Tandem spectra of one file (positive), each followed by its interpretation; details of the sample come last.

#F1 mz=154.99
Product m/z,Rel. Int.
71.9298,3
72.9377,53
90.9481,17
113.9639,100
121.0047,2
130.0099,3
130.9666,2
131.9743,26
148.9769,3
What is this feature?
Reads as inorganic or metal-containing ion. Confidence 0.80. Elutes at 4.2 min.

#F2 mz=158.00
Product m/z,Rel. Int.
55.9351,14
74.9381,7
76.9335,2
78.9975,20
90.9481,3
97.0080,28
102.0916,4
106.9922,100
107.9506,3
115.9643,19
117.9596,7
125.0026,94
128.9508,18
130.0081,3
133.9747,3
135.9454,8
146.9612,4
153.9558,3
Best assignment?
Reads as inorganic or metal-containing ion. A better scan would help confirm this. Confidence 0.78. Elutes at 4.2 min.

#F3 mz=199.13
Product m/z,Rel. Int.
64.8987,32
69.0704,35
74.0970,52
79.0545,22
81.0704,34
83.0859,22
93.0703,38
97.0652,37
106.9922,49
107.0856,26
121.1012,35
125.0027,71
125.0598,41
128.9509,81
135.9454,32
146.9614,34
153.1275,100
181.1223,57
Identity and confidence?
Low-mass fragments fit 125.0598 C7H9O2+. No formula scored well. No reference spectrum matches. Elutes at 4.3 min.

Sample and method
Species: Euphorbiaceae
MS platform: Q-Exactive Plus
Preparation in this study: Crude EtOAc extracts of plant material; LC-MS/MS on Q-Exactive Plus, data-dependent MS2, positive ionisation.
Material: plant crude extract
Setting: New Caledonia
Method: Q-Exactive Plus, ddMS2, positive mode
Extract: ethyl acetate
Dataset: New Caledonian Euphorbiaceae part2
MassIVE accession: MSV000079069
